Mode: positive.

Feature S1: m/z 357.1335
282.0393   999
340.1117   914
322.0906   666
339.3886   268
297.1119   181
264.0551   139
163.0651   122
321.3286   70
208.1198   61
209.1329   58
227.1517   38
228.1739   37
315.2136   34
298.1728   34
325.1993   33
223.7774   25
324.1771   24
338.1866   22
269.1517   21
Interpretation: Best ion formula, uncertain: C12H25N2O8S+. This scan alone may not settle the call. Elutes at 3.2 min.

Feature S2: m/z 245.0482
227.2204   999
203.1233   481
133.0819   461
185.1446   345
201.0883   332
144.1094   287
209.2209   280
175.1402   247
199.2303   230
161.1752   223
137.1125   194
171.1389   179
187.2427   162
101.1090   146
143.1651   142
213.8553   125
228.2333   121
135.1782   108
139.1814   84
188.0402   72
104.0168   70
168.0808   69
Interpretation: No formula scored well. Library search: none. Elutes at 3.3 min.

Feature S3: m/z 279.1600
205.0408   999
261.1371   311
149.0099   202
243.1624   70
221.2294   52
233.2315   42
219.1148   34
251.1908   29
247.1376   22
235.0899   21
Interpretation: The ion is C16H23O4+. This scan alone may not settle the call. Some main peaks are unassigned, so the spectrum may be mixed. Elutes at 3.3 min.

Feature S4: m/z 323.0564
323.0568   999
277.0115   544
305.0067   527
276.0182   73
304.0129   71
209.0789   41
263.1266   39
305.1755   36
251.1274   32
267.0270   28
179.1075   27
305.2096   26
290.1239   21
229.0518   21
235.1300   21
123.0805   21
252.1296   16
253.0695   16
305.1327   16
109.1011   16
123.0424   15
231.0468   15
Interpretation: Best ion formula, uncertain: C16H13ClN2NaO2+. Another ion of the same compound would help confirm this. Elutes at 3.3 min.

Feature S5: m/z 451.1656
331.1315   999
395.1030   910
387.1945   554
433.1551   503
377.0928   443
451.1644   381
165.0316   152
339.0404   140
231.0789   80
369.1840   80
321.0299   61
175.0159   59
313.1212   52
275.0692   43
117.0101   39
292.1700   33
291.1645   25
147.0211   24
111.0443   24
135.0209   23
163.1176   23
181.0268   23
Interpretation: Precursor loses H2O to 433.1551, C4H8 to 395.1030. Ranked ion formulas (unconfirmed): C21H28N2O7P+, score 0.14. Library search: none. Elutes at 3.4 min.

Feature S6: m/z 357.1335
297.1378   999
264.0544   785 = C9H14NO6S+ loss of C3H11NO2
185.0125   692 = C4H9O6S+
315.1489   409
184.0972   382 = C9H14NO3+
163.0394   360 = C9H7O3+
203.0232   273 = C4H11O7S+
224.0232   181 = C6H10NO6S+
127.0393   179 = C6H7O3+
185.0810   173 = C9H13O4+
298.1410   128
164.0429   127
206.9950   97
206.0123   94
167.0015   93 = C4H7O5S+
167.0702   86 = C9H11O3+
316.1523   77
209.0790   74
130.0506   68 = C5H8NO3+
321.2049   66
144.1022   53 = C7H14NO2+
296.1296   51
Interpretation: The ion is C12H25N2O8S+. Elutes at 3.4 min.

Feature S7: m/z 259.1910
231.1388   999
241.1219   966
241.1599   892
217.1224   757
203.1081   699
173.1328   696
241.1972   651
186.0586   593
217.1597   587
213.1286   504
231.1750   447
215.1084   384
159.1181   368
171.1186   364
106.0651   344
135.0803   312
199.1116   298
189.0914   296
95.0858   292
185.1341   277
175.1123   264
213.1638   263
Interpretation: Fragments with one fitting formula: 106.0651 C7H8N+, 95.0858 C7H11+. No formula scored well. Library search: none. Elutes at 3.5 min.

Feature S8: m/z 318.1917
99.0440   999 = C5H7O2+
157.0862   422 = C8H13O3+
97.0649   351 = C6H9O+
115.0757   351 = C6H11O2+
272.2098   269
300.2046   235
271.2082   94
123.0803   81 = C8H11O+
113.0593   73 = C6H9O2+
101.0600   63 = C5H9O2+
95.0861   60 = C7H11+
294.8694   55
107.0404   55
136.9298   53
126.1045   53
129.0600   51
300.1630   51
Interpretation: Best ion formula, uncertain: C15H28NO6+. Elutes at 3.5 min.

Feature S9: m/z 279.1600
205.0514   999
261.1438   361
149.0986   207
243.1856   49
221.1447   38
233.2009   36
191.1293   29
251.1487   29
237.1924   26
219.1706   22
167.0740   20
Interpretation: The ion is C16H23O4+. This scan alone may not settle the call. Some main peaks are unassigned, so the spectrum may be mixed. Elutes at 3.5 min.

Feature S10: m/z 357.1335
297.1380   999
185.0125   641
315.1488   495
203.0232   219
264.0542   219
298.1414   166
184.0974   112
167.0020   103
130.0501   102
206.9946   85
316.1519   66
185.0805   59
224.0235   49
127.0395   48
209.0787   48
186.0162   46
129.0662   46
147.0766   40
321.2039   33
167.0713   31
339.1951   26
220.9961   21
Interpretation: The ion is C12H25N2O8S+. Elutes at 3.5 min.

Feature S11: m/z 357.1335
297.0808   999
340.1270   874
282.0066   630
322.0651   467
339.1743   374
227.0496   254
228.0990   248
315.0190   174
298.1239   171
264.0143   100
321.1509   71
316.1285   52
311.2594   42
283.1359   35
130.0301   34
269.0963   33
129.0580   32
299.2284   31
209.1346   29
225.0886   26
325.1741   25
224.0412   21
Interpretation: Best ion formula, uncertain: C20H21O6+. Some main peaks are unassigned, so the spectrum may be mixed. Elutes at 3.5 min.

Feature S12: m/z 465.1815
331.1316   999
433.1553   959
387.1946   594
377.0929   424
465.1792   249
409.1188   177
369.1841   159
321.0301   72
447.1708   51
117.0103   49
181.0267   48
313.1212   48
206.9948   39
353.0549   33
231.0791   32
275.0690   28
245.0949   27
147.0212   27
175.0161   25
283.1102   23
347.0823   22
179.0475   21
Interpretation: Precursor loses CH4O to 433.1553, C4H8 to 409.1188. Ranked ion formulas (unconfirmed): C21H29N4O6S+, score 0.12. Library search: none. Elutes at 3.6 min.

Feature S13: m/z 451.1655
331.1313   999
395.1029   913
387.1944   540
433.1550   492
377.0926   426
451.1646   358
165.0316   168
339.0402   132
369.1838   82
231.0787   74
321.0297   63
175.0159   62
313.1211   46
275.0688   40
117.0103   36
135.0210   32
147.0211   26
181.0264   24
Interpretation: Precursor loses H2O to 433.1550, C4H8 to 395.1029. Ranked ion formulas (unconfirmed): C21H28N2O7P+, score 0.10. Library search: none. Elutes at 3.6 min.

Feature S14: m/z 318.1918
99.0441   999 = C5H7O2+
157.0866   446 = C8H13O3+
97.0648   407 = C6H9O+
113.0596   322 = C6H9O2+
115.0754   286 = C6H11O2+
300.2054   282
272.2102   189
101.0596   129 = C5H9O2+
123.0814   88 = C8H11O+
125.0601   87 = C7H9O2+
284.3145   77
108.0794   75
185.8822   72
146.9807   69
111.0443   68 = C6H7O2+
256.8548   68
120.9054   63
Interpretation: Likely formula C15H24O6 ([M+NH4]+, ion C15H28NO6+). Elutes at 3.6 min.

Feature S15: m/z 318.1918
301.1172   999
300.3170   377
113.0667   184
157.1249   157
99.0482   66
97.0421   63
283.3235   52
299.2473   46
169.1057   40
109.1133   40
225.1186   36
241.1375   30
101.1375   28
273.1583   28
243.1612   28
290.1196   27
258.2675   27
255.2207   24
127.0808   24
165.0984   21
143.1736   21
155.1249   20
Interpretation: The ion is C15H28NO6+. This scan alone may not settle the call. Some main peaks are unassigned, so the spectrum may be mixed. Elutes at 3.6 min.

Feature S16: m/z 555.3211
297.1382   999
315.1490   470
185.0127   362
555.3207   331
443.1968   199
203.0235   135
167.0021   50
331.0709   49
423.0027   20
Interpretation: Ranked ion formulas (unconfirmed): C26H53O8P2+, score 0.18. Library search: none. Elutes at 3.7 min.

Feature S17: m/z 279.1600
149.0238   999 = C8H5O3+
279.1565   451 = C16H23O4+ precursor
261.1490   64 = C16H21O3+ loss of H2O
261.1847   57
133.0868   54
137.0972   45 = C9H13O+
261.2228   44
177.1287   41 = C12H17O+
121.1016   37
123.0809   37
219.1388   32
243.1384   31
233.1533   28
149.1339   28
95.0852   27
127.1121   26
243.1709   26
159.1169   26
219.0989   26
109.0656   26
245.7465   25
195.1265   24
Interpretation: Likely formula C16H22O4 ([M+H]+, ion C16H23O4+). Elutes at 3.7 min.
Ranked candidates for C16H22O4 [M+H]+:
- Dibutyl phthalate, CCCCOC(=O)c1ccccc1C(=O)OCCCC, p=0.27
- Diisobutyl phthalate, CC(C)COC(=O)c1ccccc1C(=O)OCC(C)C, p=0.09
- Octyl hydrogen phthalate, CCCCCCCCOC(=O)c1ccccc1C(=O)O, p=0.08
- not listed, p=0.56

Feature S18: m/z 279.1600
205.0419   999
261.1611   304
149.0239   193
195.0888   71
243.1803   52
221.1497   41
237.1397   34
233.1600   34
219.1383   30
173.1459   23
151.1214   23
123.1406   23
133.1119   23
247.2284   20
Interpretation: The ion is C16H23O4+. This scan alone may not settle the call. Some main peaks are unassigned, so the spectrum may be mixed. Elutes at 3.7 min.

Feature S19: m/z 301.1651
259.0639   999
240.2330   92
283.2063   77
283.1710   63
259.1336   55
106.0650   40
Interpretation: Best ion formula, uncertain: C15H25O6+. Another ion of the same compound would help confirm this. Elutes at 3.7 min.

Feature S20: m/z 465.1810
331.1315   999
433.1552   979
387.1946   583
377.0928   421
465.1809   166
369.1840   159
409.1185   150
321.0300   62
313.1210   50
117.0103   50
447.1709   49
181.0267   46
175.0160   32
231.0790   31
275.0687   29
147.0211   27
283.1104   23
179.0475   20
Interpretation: Precursor loses CH4O to 433.1552, C4H8 to 409.1185. No formula scored well. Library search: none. Elutes at 3.8 min.

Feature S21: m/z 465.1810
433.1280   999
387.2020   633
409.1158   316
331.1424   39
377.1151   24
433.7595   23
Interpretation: Ranked ion formulas (unconfirmed): C29H25N2O4+, score 0.09. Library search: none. Elutes at 3.8 min.

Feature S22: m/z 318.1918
113.0599   999 = C6H9O2+
99.0441   421 = C5H7O2+
157.0863   173 = C8H13O3+
97.0650   154 = C6H9O+
122.1214   73
180.1917   70
299.1656   67
193.1186   62
122.0610   61
Interpretation: Likely formula C15H24O6 ([M+NH4]+, ion C15H28NO6+). Elutes at 3.8 min.

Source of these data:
MS platform: LTQ Velos ETD
Method: LC-MS/MS lipidomics, positive mode
Run type: pooled QC
Study: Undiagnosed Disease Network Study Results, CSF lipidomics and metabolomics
